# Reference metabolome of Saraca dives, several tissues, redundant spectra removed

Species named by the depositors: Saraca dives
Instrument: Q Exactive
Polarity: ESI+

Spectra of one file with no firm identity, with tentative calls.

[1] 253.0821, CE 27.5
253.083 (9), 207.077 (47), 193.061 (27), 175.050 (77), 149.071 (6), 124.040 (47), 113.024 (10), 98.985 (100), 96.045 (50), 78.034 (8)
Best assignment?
C11H13N2O5+; most likely C11H12N2O5 as [M+H]+. No structure assigned. (p = 0.81).
Peak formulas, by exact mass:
  253.083 C11H13N2O5+ precursor
  207.077 C10H11N2O3+ (loss of CH2O2)
  193.061 C9H9N2O3+ (loss of C2H4O2)
  175.050 C9H7N2O2+ (loss of C2H6O3)
  149.071 C8H9N2O+ (loss of C3H4O4)
  124.040 C6H6NO2+ (loss of C5H7NO3)
  113.024 C5H5O3+ (loss of C6H8N2O2)
  96.045 C5H6NO+ (loss of C6H7NO4)
  78.034 C5H4N+ (loss of C6H9NO5)

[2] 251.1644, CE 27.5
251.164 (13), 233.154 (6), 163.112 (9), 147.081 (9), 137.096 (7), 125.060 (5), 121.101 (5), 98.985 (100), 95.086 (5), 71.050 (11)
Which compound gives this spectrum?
C15H23O3+; most likely C15H22O3 as [M+H]+. No structure assigned. Some main peaks are unassigned, so the spectrum may be mixed.

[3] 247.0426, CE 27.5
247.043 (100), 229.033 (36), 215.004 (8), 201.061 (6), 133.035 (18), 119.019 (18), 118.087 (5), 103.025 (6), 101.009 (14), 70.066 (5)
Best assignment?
Precursor loses H2O to 229.033.

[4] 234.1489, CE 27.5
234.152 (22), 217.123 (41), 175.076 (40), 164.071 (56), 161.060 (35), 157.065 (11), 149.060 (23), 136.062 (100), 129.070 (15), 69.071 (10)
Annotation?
The ion is C14H20NO2+. (p = 0.93).
Peak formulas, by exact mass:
  234.152 C14H20NO2+ precursor
  217.123 C14H17O2+ (loss of NH3)
  175.076 C11H11O2+ (loss of C3H9N)
  164.071 C9H10NO2+ (loss of C5H10)
  161.060 C10H9O2+ (loss of C4H11N)
  157.065 C11H9O+ (loss of C3H11NO)
  149.060 C9H9O2+ (loss of C5H11N)
  129.070 C10H9+ (loss of C4H11NO2)
  69.071 C5H9+ (loss of C9H11NO2)

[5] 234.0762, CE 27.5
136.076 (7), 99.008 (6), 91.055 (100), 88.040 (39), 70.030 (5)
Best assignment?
Tentatively Phenylacetylaspartic acid, O=C(O)CC(NC(=O)Cc1ccccc1)C(=O)O (C12H13NO5, [M+H-H2O]+). Likely class: Carboxylic acids and derivatives. (p = 0.69).
Ranked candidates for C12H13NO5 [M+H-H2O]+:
  Phenylacetylaspartic acid, O=C(O)CC(NC(=O)Cc1ccccc1)C(=O)O: 69%
  other: 31%
Peak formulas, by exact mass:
  136.076 C8H10NO+ (loss of C4H2O3)
  99.008 C4H3O3+ (loss of C8H9NO)
  91.055 C7H7+ (loss of C5H5NO4)
  88.040 C3H6NO2+ (loss of C9H6O2)
  70.030 C3H4NO+ (loss of C9H8O3)

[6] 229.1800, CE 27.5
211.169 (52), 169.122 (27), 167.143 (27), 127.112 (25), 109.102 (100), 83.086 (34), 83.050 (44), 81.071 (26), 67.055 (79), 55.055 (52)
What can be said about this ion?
C13H25O3+; most likely C13H24O3 as [M+H]+. No structure assigned. (p = 0.85).
Peak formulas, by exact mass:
  211.169 C13H23O2+ (loss of H2O)
  169.122 C10H17O2+ (loss of C3H8O)
  167.143 C11H19O+ (loss of C2H6O2)
  127.112 C8H15O+ (loss of C5H10O2)
  109.102 C8H13+ (loss of C5H12O3)
  83.086 C6H11+ (loss of C7H14O3)
  83.050 C5H7O+ (loss of C8H18O2)
  81.071 C6H9+ (loss of C7H16O3)
  67.055 C5H7+ (loss of C8H18O3)
  55.055 C4H7+ (loss of C9H18O3)

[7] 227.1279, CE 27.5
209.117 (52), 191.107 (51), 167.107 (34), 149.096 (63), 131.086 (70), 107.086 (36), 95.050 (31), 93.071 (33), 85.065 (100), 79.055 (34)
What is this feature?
[M+H]+ of C12H18O4, probably 12-hydroxyjasmonic acid, O=C(O)CC1CCC(=O)C1CC=CCCO. Likely class: Fatty Acyls. (p = 0.86).
Ranked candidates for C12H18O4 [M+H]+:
  12-hydroxyjasmonic acid, O=C(O)CC1CCC(=O)C1CC=CCCO: 86%
  5-[2-(5-acetyloxolan-2-yl)ethyl]oxolan-2-one, CC(=O)C1CCC(CCC2CCC(=O)O2)O1: 3%
  other: 11%
Peak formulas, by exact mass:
  209.117 C12H17O3+ (loss of H2O)
  191.107 C12H15O2+ (loss of 2 H2O)
  167.107 C10H15O2+ (piece *C1CCC(=O)C1CC=CCCO)
  149.096 C10H13O+ (loss of C2H6O3)
  131.086 C10H11+ (loss of C2H8O4)
  107.086 C8H11+ (loss of C4H8O4)
  95.050 C6H7O+ (loss of C6H12O3)
  93.071 C7H9+ (loss of C5H10O4)
  85.065 C5H9O+ (piece *CC=CCCO)
  79.055 C6H7+ (loss of C6H12O4)

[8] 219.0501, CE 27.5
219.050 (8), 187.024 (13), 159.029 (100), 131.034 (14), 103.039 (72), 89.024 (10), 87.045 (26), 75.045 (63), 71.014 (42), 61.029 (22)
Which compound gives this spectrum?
C8H11O7+; most likely C8H10O7 as [M+H]+. No structure assigned. (p = 0.75).
Peak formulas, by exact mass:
  219.050 C8H11O7+ precursor
  187.024 C7H7O6+ (loss of CH4O)
  159.029 C6H7O5+ (loss of C2H4O2)
  131.034 C5H7O4+ (loss of C3H4O3)
  103.039 C4H7O3+ (loss of C4H4O4)
  89.024 C3H5O3+ (loss of C5H6O4)
  87.045 C4H7O2+ (loss of C4H4O5)
  75.045 C3H7O2+ (loss of C5H4O5)
  71.014 C3H3O2+ (loss of C5H8O5)
  61.029 C2H5O2+ (loss of C6H6O5)
